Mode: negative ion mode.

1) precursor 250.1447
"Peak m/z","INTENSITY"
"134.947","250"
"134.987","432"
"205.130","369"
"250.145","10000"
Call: Reads as inorganic or metal-containing ion. This scan alone may not settle the call. It comes off at 744 s. Collision energy 21.5.

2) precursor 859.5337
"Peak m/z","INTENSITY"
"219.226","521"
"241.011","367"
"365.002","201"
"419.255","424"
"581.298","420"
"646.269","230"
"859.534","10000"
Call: Best ion formula, uncertain: C45H80O13P-. It comes off at 738 s. Collision energy 21.5.

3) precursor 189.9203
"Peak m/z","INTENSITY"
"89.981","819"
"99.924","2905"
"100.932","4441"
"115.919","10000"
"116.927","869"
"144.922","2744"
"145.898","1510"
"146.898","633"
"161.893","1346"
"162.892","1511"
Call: Reads as inorganic or metal-containing ion. It comes off at 739 s. Collision energy 21.5.

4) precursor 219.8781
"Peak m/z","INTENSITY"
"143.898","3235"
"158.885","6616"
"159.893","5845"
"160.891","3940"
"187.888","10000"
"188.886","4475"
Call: Reads as inorganic or metal-containing ion. It comes off at 734 s. Collision energy 21.5.

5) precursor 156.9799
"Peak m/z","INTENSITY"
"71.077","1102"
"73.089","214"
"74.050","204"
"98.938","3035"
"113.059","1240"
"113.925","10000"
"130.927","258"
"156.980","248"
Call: Reads as inorganic or metal-containing ion. It comes off at 742 s. Collision energy 21.5.

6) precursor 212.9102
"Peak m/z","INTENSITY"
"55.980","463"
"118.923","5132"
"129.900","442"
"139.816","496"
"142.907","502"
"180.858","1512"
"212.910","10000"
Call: Reads as inorganic or metal-containing ion. It comes off at 740 s. Collision energy 21.5.

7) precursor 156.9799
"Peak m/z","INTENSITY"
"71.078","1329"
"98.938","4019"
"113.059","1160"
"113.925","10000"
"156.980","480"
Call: Reads as inorganic or metal-containing ion. It comes off at 732 s. Collision energy 21.5.

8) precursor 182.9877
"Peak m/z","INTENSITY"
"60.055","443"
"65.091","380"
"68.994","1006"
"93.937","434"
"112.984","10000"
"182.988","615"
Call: Reads as inorganic or metal-containing ion. It comes off at 743 s. Collision energy 21.5.

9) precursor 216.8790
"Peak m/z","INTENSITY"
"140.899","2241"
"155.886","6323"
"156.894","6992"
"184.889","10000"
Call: Reads as inorganic or metal-containing ion. It comes off at 745 s. Collision energy 21.5.

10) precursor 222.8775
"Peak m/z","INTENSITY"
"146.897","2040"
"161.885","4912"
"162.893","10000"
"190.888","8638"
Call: Reads as inorganic or metal-containing ion. It comes off at 730 s. Collision energy 21.5.

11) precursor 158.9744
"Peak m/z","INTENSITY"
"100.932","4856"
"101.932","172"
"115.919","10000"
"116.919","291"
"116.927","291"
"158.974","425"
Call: Reads as inorganic or metal-containing ion. It comes off at 748 s. Collision energy 21.5.

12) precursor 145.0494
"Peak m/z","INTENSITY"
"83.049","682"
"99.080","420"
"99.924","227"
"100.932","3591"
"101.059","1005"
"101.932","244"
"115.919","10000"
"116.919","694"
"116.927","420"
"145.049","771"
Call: Reads as inorganic or metal-containing ion. The spectrum may be mixed. It comes off at 731 s. Collision energy 21.5.

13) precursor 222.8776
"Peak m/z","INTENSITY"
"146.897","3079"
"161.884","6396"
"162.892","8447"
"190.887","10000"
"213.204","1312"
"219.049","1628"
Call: Reads as inorganic or metal-containing ion. It comes off at 740 s. Collision energy 21.5.

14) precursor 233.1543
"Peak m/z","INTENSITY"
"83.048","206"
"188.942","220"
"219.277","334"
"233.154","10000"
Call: Best ion formula, uncertain: C15H21O2-. This scan alone may not settle the call. It comes off at 738 s. Collision energy 21.5.

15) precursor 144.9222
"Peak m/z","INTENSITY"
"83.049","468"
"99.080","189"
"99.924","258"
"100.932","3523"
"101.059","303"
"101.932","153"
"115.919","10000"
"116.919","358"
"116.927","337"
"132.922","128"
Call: Reads as inorganic or metal-containing ion. It comes off at 741 s. Collision energy 21.5.

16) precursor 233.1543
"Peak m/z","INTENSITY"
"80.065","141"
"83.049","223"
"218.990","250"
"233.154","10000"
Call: Best ion formula, uncertain: C15H21O2-. This scan alone may not settle the call. It comes off at 749 s. Collision energy 21.5.

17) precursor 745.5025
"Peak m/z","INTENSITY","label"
"55.974","401",""
"173.023","439","C3H10O6P-"
"219.073","976",""
"255.233","2869","C16H31O2-"
"279.233","5586","C18H31O2-"
"542.243","530",""
"578.329","504",""
"745.502","10000","C40H74O10P- (precursor)"
Call: Likely formula C40H75O10P ([M-H]-, ion C40H74O10P-). It comes off at 746 s. Collision energy 21.5.

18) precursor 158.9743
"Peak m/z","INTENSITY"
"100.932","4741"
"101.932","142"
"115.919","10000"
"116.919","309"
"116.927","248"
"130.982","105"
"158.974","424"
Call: Reads as inorganic or metal-containing ion. It comes off at 738 s. Collision energy 21.5.

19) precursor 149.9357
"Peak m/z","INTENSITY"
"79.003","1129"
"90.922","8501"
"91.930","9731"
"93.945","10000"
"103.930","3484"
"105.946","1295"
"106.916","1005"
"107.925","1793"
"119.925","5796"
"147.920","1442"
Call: Reads as inorganic or metal-containing ion. It comes off at 731 s. Collision energy 21.5.

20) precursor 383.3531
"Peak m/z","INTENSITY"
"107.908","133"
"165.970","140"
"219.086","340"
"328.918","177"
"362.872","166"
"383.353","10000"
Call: Best ion formula, uncertain: C24H47O3-. This scan alone may not settle the call. It comes off at 731 s. Collision energy 21.5.

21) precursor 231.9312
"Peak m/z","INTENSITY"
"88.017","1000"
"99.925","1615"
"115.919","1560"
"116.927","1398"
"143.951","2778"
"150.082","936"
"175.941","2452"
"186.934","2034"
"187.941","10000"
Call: Reads as inorganic or metal-containing ion. It comes off at 735 s. Collision energy 21.5.

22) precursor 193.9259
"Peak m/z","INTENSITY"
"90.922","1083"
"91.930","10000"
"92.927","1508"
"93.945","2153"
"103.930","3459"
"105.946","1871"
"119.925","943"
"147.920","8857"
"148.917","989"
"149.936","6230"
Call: Reads as inorganic or metal-containing ion. It comes off at 748 s. Collision energy 21.5.

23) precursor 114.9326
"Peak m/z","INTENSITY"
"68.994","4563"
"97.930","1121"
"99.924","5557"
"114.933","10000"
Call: Reads as inorganic or metal-containing ion. This scan alone may not settle the call. It comes off at 737 s. Collision energy 21.5.

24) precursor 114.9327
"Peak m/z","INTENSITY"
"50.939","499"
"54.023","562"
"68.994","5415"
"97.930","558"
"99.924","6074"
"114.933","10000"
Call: Reads as inorganic or metal-containing ion. This scan alone may not settle the call. It comes off at 749 s. Collision energy 21.5.

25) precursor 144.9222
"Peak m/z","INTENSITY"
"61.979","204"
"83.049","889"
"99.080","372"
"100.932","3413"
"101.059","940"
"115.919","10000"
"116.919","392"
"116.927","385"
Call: Reads as inorganic or metal-containing ion. It comes off at 730 s. Collision energy 21.5.

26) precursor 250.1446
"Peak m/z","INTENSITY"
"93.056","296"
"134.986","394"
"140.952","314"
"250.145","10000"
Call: Reads as inorganic or metal-containing ion. This scan alone may not settle the call. It comes off at 733 s. Collision energy 21.5.

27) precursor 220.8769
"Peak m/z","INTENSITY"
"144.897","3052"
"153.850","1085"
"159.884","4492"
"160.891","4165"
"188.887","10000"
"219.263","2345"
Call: Reads as inorganic or metal-containing ion. It comes off at 733 s. Collision energy 21.5.

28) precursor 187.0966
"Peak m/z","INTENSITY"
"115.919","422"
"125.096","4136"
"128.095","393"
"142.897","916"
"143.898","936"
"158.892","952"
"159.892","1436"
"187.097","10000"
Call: Reads as inorganic or metal-containing ion. This scan alone may not settle the call. It comes off at 739 s. Collision energy 21.5.

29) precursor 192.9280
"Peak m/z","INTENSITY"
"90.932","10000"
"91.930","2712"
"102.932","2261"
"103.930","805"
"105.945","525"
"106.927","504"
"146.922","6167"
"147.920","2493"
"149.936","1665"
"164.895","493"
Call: Reads as inorganic or metal-containing ion. It comes off at 748 s. Collision energy 21.5.

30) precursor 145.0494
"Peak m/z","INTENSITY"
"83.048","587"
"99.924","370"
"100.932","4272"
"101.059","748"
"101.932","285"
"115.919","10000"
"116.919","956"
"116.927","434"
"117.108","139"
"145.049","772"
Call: Reads as inorganic or metal-containing ion. The spectrum may be mixed. It comes off at 742 s. Collision energy 21.5.

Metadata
Species: Solanum lycopersicum
Acquired on: Thermo Q Exactive Plus Orbitrap
Material: roots
Treatment: hypoxia (48 h waterlogging)
Strain: Moneymaker
Method: C30 reversed phase, negative mode
Extract: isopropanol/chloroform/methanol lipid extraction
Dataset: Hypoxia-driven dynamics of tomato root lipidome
